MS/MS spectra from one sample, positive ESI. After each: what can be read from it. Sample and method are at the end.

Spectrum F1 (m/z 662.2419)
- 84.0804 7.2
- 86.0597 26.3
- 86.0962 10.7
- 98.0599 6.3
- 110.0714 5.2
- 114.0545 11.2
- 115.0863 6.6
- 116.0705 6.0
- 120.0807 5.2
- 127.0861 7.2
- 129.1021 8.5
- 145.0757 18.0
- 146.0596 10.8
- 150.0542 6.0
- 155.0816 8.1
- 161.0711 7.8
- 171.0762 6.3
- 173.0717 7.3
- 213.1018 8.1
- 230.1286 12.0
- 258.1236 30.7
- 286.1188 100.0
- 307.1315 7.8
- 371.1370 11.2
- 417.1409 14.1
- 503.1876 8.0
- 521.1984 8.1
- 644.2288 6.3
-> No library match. Tentative formulas, best first: C27H40N3O16+ (100% of fragment height). Low-mass fragments fit 171.0762 C7H11N2O3+, 155.0816 C7H11N2O2+, 145.0757 C9H9N2+, 129.1021 C6H13N2O+, 120.0807 C8H10N+, 116.0705 C5H10NO2+, 115.0863 C5H11N2O+, 114.0545 C5H8NO2+, 110.0714 C5H8N3+, 98.0599 C5H8NO+, 86.0962 C5H12N+, 86.0597 C4H8NO+, 84.0804 C5H10N+. Retention time: 2.9 min.

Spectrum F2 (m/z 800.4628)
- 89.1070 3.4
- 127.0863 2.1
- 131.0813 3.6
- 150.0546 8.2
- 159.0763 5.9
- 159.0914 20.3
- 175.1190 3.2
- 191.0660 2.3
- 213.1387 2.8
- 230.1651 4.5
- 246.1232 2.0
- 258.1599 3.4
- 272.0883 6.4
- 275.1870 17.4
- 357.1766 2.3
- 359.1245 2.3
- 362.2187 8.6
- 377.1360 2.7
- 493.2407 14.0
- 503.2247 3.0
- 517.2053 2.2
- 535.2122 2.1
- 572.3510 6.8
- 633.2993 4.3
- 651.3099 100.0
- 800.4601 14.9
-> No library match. No confident formula. Low-mass fragments fit 159.0914 C10H11N2+, 159.0763 C6H11N2O3+. Possible markers: 159.0914 (tryptophan immonium). Retention time: 2.9 min.

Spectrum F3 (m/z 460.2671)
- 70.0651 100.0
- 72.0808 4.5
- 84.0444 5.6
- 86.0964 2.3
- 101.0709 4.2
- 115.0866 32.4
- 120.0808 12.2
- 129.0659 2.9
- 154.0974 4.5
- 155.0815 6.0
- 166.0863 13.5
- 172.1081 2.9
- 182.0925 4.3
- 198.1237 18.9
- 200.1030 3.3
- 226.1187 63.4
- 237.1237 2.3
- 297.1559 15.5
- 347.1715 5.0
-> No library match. Tentative formulas, best first: C22H42N3O3S2+ (100% of fragment height). Low-mass fragments fit 155.0815 C7H11N2O2+, 120.0808 C8H10N+, 115.0866 C5H11N2O+, 84.0444 C4H6NO+, 70.0651 C4H8N+. Possible markers: 70.0651 (proline immonium). Retention time: 3.0 min.

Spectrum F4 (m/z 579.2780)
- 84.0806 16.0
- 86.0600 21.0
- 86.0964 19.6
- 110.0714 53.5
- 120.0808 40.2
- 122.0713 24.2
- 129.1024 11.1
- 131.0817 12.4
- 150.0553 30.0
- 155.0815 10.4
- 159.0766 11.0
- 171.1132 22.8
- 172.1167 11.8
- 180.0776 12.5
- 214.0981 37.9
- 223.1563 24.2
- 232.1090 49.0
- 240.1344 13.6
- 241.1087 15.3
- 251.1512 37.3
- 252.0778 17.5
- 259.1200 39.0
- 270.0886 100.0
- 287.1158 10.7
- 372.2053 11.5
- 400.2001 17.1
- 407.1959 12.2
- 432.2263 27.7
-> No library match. Tentative formulas, best first: C26H39N6O9+ (100% of fragment height). Low-mass fragments fit 171.1132 C8H15N2O2+, 159.0766 C6H11N2O3+, 155.0815 C7H11N2O2+, 131.0817 C5H11N2O2+, 129.1024 C6H13N2O+, 122.0713 C6H8N3+, 120.0808 C8H10N+, 110.0714 C5H8N3+, 86.0964 C5H12N+, 86.0600 C4H8NO+, 84.0806 C5H10N+. Possible markers: 120.0808 (phenylalanine immonium), 110.0714 (histidine immonium), 86.0964 (leucine or isoleucine immonium). Retention time: 2.9 min.

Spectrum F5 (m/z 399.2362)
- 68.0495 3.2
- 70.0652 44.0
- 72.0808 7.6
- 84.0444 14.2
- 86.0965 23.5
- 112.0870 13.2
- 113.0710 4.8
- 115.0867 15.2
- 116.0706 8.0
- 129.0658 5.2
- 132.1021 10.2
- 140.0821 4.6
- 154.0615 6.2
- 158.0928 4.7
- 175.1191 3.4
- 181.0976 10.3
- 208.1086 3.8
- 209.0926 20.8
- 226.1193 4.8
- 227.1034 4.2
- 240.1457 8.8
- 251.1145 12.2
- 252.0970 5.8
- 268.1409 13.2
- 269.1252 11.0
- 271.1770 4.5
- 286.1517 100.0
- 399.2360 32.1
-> Likely magnesium adduct ion: MgC18H35N2O6+. Retention time: 2.9 min.

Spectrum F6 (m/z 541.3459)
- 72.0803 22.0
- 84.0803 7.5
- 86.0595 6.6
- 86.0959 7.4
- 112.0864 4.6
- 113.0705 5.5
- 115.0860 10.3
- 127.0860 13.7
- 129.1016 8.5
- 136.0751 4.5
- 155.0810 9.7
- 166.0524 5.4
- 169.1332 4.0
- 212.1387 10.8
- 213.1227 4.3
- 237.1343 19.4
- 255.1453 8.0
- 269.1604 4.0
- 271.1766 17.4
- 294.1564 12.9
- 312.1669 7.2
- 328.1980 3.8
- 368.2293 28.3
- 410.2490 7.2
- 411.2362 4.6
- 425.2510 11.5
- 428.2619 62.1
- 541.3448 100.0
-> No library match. No confident formula. Low-mass fragments fit 113.0705 C5H9N2O+, 86.0595 C4H8NO+, 84.0803 C5H10N+, 72.0803 C4H10N+. Retention time: 3.0 min.

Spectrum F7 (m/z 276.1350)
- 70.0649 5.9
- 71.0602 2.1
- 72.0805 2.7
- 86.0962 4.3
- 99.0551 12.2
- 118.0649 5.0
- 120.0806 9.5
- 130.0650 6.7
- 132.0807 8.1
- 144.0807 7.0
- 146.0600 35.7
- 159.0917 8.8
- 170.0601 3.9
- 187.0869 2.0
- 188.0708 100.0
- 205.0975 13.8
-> [M+H]+ of C14H17N3O3; probably Alanyl-tryptophan, CC(N)C(=O)NC(Cc1c[nH]c2ccccc12)C(=O)O or a near isomer. Likely class: Carboxylic acids and derivatives. Retention time: 3.0 min.
Peak assignments: m/z 205.0975 C11H13N2O2+ loss of C3H5NO; m/z 188.0708 C11H10NO2+ loss of C3H8N2O; m/z 159.0917 C10H11N2+; m/z 146.0600 C9H8NO+; m/z 144.0807 C10H10N+; m/z 132.0807 C9H10N+; m/z 130.0650 C9H8N+; m/z 120.0806 C8H10N+; m/z 118.0649 C8H8N+; m/z 99.0551 C4H7N2O+; m/z 86.0962 C5H12N+; m/z 70.0649 C4H8N+
Structure candidates for C14H17N3O3 [M+H]+, most likely first: 0.72 Alanyl-tryptophan, CC(N)C(=O)NC(Cc1c[nH]c2ccccc12)C(=O)O; 0.28 none of these

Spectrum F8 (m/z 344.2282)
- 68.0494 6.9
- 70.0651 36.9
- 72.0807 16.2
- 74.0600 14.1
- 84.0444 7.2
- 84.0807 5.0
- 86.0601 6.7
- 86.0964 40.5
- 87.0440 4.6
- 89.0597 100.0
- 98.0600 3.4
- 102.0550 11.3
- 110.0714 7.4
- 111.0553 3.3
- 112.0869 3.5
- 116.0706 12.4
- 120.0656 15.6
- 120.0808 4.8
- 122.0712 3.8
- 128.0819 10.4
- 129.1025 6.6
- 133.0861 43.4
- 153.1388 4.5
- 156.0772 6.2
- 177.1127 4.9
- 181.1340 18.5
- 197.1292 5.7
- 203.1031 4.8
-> Ion formula probably C14H34NO8+. Retention time: 3.0 min.
Peak assignments: m/z 177.1127 C8H17O4+; m/z 89.0597 C4H9O2+; m/z 87.0440 C4H7O2+

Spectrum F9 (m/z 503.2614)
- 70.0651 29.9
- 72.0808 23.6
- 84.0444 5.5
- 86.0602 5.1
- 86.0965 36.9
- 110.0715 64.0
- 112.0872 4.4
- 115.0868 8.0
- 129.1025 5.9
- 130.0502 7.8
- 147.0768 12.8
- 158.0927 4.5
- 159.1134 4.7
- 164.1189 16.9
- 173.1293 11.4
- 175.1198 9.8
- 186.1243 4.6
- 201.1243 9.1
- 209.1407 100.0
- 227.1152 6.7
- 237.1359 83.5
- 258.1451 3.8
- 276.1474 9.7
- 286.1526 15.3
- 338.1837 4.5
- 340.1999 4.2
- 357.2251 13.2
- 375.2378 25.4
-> Ion formula probably C24H35N6O6+. Retention time: 2.9 min.
Peak assignments: m/z 357.2251 C15H29N6O4+; m/z 286.1526 C13H22N2O5+•; m/z 237.1359 C13H19NO3+•; m/z 201.1243 C9H17N2O3+; m/z 186.1243 C8H16N3O2+; m/z 175.1198 C6H15N4O2+; m/z 173.1293 C8H17N2O2+; m/z 164.1189 C9H14N3+; m/z 159.1134 C7H15N2O2+; m/z 158.0927 C6H12N3O2+; m/z 147.0768 C5H11N2O3+; m/z 130.0502 C5H8NO3+; m/z 129.1025 C6H13N2O+; m/z 115.0868 C5H11N2O+; m/z 112.0872 C5H10N3+; m/z 110.0715 C5H8N3+; m/z 86.0965 C5H12N+; m/z 86.0602 C4H8NO+; m/z 84.0444 C4H6NO+; m/z 72.0808 C4H10N+; m/z 70.0651 C4H8N+

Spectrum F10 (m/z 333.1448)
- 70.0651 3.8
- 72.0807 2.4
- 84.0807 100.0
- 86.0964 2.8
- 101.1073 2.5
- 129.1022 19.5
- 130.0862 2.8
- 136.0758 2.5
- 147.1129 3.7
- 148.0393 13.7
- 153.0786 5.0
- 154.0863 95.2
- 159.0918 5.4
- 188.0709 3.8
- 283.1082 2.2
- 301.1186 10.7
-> C17H21N2O5+; most likely C17H20N2O5 as [M+H]+. No structure assigned. Retention time: 3.0 min.
Peak assignments: m/z 301.1186 C16H17N2O4+ loss of CH4O; m/z 159.0918 C10H11N2+; m/z 154.0863 C8H12NO2+; m/z 148.0393 C8H6NO2+; m/z 129.1022 C6H13N2O+; m/z 84.0807 C5H10N+

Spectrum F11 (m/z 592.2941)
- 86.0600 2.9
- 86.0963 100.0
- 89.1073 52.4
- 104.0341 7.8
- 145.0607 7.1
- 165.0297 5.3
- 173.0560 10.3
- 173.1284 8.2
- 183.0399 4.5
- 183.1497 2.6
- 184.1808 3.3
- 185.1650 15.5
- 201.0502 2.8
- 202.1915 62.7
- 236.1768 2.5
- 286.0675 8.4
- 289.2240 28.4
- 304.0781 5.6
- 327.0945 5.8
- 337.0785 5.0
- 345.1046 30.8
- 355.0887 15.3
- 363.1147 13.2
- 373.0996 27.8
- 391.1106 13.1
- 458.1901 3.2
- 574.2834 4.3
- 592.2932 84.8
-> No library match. No confident formula. Low-mass fragments fit 173.1284 C8H17N2O2+, 173.0560 C6H9N2O4+, 145.0607 C5H9N2O3+, 104.0341 C3H6NO3+, 89.1073 C4H13N2+, 86.0963 C5H12N+. Possible markers: 86.0963 (leucine or isoleucine immonium). Retention time: 2.9 min.

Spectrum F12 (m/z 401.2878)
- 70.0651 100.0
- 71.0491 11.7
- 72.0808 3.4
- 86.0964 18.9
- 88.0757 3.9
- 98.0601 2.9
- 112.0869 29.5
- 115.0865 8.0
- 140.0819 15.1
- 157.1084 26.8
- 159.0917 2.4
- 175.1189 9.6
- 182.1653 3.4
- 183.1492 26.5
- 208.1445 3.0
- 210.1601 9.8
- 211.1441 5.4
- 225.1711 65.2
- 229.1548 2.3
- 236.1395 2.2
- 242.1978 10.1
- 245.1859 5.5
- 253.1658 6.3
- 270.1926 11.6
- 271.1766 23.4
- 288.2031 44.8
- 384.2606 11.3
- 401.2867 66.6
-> Tentatively Arg-Ile-Ile, CCC(C)C(NC(=O)C(NC(=O)C(N)CCCN=C(N)N)C(C)CC)C(=O)O or a related isomer (C18H36N6O4, [M+H]+). Likely class: Polypeptides. Retention time: 3.0 min.
Peak assignments: m/z 401.2867 precursor; m/z 384.2606 C18H34N5O4+ loss of NH3; m/z 288.2031 C12H26N5O3+; m/z 271.1766 C12H23N4O3+; m/z 270.1926 C12H24N5O2+; m/z 253.1658 C12H21N4O2+; m/z 245.1859 C12H25N2O3+; m/z 242.1978 C11H24N5O+; m/z 225.1711 C11H21N4O+; m/z 211.1441 C11H19N2O2+; m/z 210.1601 C11H20N3O+; m/z 183.1492 C10H19N2O+; m/z 175.1189 C6H15N4O2+; m/z 157.1084 C6H13N4O+; m/z 140.0819 C6H10N3O+; m/z 115.0865 C5H11N2O+; m/z 112.0869 C5H10N3+; m/z 86.0964 C5H12N+; m/z 71.0491 C4H7O+; m/z 70.0651 C4H8N+
Structure candidates for C18H36N6O4 [M+H]+, most likely first: 0.10 Arg-Ile-Ile, CCC(C)C(NC(=O)C(NC(=O)C(N)CCCN=C(N)N)C(C)CC)C(=O)O; 0.05 Arg-Leu-Leu, CC(C)CC(NC(=O)C(CC(C)C)NC(=O)C(N)CCCN=C(N)N)C(=O)O; 0.04 Arg-Leu-Ile, CCC(C)C(NC(=O)C(CC(C)C)NC(=O)C(N)CCCN=C(N)N)C(=O)O; 0.81 none of these

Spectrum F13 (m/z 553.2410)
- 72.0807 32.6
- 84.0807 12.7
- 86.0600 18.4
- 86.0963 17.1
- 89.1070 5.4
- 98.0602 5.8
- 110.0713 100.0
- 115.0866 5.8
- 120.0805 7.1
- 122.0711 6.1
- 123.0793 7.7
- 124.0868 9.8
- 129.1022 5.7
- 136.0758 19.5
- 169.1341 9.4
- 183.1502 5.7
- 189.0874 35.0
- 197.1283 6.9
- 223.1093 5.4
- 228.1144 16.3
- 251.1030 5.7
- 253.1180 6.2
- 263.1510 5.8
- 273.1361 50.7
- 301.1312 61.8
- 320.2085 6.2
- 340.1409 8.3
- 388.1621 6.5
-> C27H33N6O7+; most likely C27H32N6O7 as [M+H]+. No structure assigned. Likely class: Polypeptides. Retention time: 3.0 min.
Peak assignments: m/z 388.1621 C18H22N5O5+; m/z 340.1409 C17H18N5O3+; m/z 320.2085 C16H26N5O2+; m/z 301.1312 C17H19NO4+•; m/z 273.1361 C16H19NO3+•; m/z 263.1510 C13H19N4O2+; m/z 253.1180 C12H17N2O4+; m/z 251.1030 C12H15N2O4+; m/z 228.1144 C15H16O2+•; m/z 197.1283 C10H17N2O2+; m/z 189.0874 C7H13N2O4+; m/z 183.1502 C10H19N2O+; m/z 169.1341 C9H17N2O+; m/z 136.0758 C8H10NO+; m/z 129.1022 C6H13N2O+; m/z 124.0868 C6H10N3+; m/z 122.0711 C6H8N3+; m/z 120.0805 C8H10N+; m/z 115.0866 C5H11N2O+; m/z 110.0713 C5H8N3+; m/z 98.0602 C5H8NO+; m/z 89.1070 C4H13N2+; m/z 86.0963 C5H12N+; m/z 86.0600 C4H8NO+; m/z 84.0807 C5H10N+; m/z 72.0807 C4H10N+

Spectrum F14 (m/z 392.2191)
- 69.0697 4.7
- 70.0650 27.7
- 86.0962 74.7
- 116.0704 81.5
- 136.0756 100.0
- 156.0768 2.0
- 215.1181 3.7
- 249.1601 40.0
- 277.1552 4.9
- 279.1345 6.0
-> Tentatively Tyr-Ile-Pro, CCC(C)C(NC(=O)C(N)Cc1ccc(O)cc1)C(=O)N1CCCC1C(=O)O or a related isomer (C20H29N3O5, [M+H]+). Likely class: Carboxylic acids and derivatives. Retention time: 3.0 min.
Peak assignments: m/z 279.1345 C14H19N2O4+; m/z 277.1552 C15H21N2O3+; m/z 249.1601 C14H21N2O2+; m/z 136.0756 C8H10NO+; m/z 116.0704 C5H10NO2+; m/z 86.0962 C5H12N+; m/z 70.0650 C4H8N+; m/z 69.0697 C5H9+
Structure candidates for C20H29N3O5 [M+H]+, most likely first: 0.25 Tyr-Ile-Pro, CCC(C)C(NC(=O)C(N)Cc1ccc(O)cc1)C(=O)N1CCCC1C(=O)O; 0.05 Tyr-Leu-Pro, CC(C)CC(NC(=O)C(N)Cc1ccc(O)cc1)C(=O)N1CCCC1C(=O)O; 0.03 Leu-Tyr-Pro, CC(C)CC(N)C(=O)NC(Cc1ccc(O)cc1)C(=O)N1CCCC1C(=O)O; 0.03 Ile-Tyr-Pro, CCC(C)C(N)C(=O)NC(Cc1ccc(O)cc1)C(=O)N1CCCC1C(=O)O; 0.64 none of these

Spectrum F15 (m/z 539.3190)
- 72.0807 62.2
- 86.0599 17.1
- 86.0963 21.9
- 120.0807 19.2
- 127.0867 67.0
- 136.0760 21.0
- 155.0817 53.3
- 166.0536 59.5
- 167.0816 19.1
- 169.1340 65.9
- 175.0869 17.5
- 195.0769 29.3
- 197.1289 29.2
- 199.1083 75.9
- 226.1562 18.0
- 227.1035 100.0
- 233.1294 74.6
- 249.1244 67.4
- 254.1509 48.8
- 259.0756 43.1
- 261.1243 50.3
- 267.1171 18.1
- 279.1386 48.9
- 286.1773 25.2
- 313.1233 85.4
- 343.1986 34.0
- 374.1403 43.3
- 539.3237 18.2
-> Ion formula probably C25H43N6O7+. This ion alone may not settle the call. Retention time: 3.0 min.
Peak assignments: m/z 539.3237 precursor; m/z 343.1986 C15H27N4O5+; m/z 279.1386 C19H19O2+; m/z 267.1171 C21H15+; m/z 261.1243 C14H17N2O3+; m/z 259.0756 C18H11O2+; m/z 254.1509 C12H20N3O3+; m/z 249.1244 C13H17N2O3+; m/z 233.1294 C13H17N2O2+; m/z 199.1083 C9H15N2O3+; m/z 197.1289 C10H17N2O2+; m/z 195.0769 C9H11N2O3+; m/z 175.0869 C10H11N2O+; m/z 169.1340 C9H17N2O+; m/z 167.0816 C8H11N2O2+; m/z 166.0536 C11H6N2+•; m/z 155.0817 C7H11N2O2+; m/z 136.0760 C8H10NO+; m/z 127.0867 C6H11N2O+; m/z 120.0807 C8H10N+; m/z 86.0963 C5H12N+; m/z 86.0599 C4H8NO+; m/z 72.0807 C4H10N+

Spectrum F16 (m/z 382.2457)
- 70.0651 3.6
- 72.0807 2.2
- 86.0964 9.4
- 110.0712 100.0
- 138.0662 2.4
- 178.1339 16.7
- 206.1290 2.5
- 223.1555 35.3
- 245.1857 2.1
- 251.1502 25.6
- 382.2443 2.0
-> Tentatively CCC(C)C(N)C(=O)NC(Cc1cnc[nH]1)C(=O)NC(CC(C)C)C(=O)O or a related isomer (C18H31N5O4, [M+H]+). Likely class: Polypeptides. Retention time: 3.0 min.
Peak assignments: m/z 382.2443 precursor; m/z 251.1502 C12H19N4O2+; m/z 223.1555 C11H19N4O+; m/z 178.1339 C10H16N3+; m/z 110.0712 C5H8N3+; m/z 86.0964 C5H12N+
Structure candidates for C18H31N5O4 [M+H]+, most likely first: 0.15 CC(C)CC(N)C(=O)NC(Cc1cnc[nH]1)C(=O)NC(CC(C)C)C(=O)O; 0.09 CCC(C)C(NC(=O)C(Cc1cnc[nH]1)NC(=O)C(N)CC(C)C)C(=O)O; 0.05 CCC(C)C(N)C(=O)NC(Cc1cnc[nH]1)C(=O)NC(CC(C)C)C(=O)O; 0.04 CCC(C)C(N)C(=O)NC(Cc1cnc[nH]1)C(=O)NC(C(=O)O)C(C)CC; 0.67 none of these

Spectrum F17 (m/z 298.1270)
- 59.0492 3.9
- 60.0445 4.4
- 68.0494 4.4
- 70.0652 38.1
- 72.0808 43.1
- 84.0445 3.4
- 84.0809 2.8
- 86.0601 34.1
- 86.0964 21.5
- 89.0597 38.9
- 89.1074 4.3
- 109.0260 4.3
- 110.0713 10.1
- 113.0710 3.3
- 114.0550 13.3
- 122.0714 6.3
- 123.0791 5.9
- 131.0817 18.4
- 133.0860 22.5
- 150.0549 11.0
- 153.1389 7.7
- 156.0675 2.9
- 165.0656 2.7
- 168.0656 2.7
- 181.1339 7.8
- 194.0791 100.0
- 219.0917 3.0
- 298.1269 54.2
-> C12H21NNaO6+; most likely C12H21NO6 as [M+Na]+. No structure assigned. This ion alone may not settle the call. Retention time: 2.9 min.
Peak assignments: m/z 298.1269 precursor; m/z 194.0791 C8H13NNaO3+; m/z 150.0549 C8H8NO2+; m/z 123.0791 C6H12NaO+; m/z 114.0550 C5H8NO2+; m/z 109.0260 C4H6NaO2+; m/z 89.0597 C4H9O2+; m/z 86.0964 C5H12N+; m/z 86.0601 C4H8NO+; m/z 72.0808 C4H10N+; m/z 70.0652 C4H8N+; m/z 68.0494 C4H6N+; m/z 60.0445 C2H6NO+

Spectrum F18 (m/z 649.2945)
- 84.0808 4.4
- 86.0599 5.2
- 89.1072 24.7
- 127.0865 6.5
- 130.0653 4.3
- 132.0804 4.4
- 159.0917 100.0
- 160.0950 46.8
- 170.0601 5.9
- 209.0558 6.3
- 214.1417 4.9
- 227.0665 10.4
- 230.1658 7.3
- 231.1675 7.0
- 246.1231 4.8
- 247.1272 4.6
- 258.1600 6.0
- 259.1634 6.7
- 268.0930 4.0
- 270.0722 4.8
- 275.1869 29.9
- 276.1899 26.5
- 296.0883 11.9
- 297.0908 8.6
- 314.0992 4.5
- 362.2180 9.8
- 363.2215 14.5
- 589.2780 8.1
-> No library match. No confident formula. Low-mass fragments fit 159.0917 C10H11N2+, 127.0865 C6H11N2O+, 89.1072 C4H13N2+, 86.0599 C4H8NO+. Possible markers: 159.0917 (tryptophan immonium). Retention time: 2.9 min.

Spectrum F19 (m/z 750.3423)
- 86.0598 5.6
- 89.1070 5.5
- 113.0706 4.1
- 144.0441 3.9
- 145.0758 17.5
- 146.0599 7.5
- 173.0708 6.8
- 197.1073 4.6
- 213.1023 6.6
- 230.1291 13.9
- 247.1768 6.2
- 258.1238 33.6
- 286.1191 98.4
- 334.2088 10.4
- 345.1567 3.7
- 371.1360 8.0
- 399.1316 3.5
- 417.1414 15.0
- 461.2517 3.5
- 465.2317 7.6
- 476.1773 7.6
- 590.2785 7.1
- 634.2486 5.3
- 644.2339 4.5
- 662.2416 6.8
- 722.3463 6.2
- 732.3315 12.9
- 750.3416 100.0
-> Ion formula probably C41H45FN7O6+. Retention time: 2.9 min.
Peak assignments: m/z 750.3416 precursor; m/z 732.3315 C41H43FN7O5+ loss of H2O; m/z 722.3463 C40H45FN7O5+ loss of CO; m/z 662.2416 C37H33FN5O6+ loss of C4H12N2; m/z 476.1773 C30H23FN3O2+; m/z 417.1414 C28H18FN2O+; m/z 334.2088 C13H28N5O5+; m/z 258.1238 C14H16N3O2+; m/z 247.1768 C10H23N4O3+; m/z 230.1291 C13H16N3O+; m/z 213.1023 C13H13N2O+; m/z 197.1073 C13H13N2+; m/z 173.0708 C10H9N2O+; m/z 146.0599 C9H8NO+; m/z 145.0758 C9H9N2+; m/z 113.0706 C5H9N2O+; m/z 89.1070 C4H13N2+; m/z 86.0598 C4H8NO+

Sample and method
Species: Burkholderia
MS platform: Orbitrap ID-X
Genotype: empty vector control
Extract: XAD resin
Method: Orbitrap ID-X LC-MS/MS
Data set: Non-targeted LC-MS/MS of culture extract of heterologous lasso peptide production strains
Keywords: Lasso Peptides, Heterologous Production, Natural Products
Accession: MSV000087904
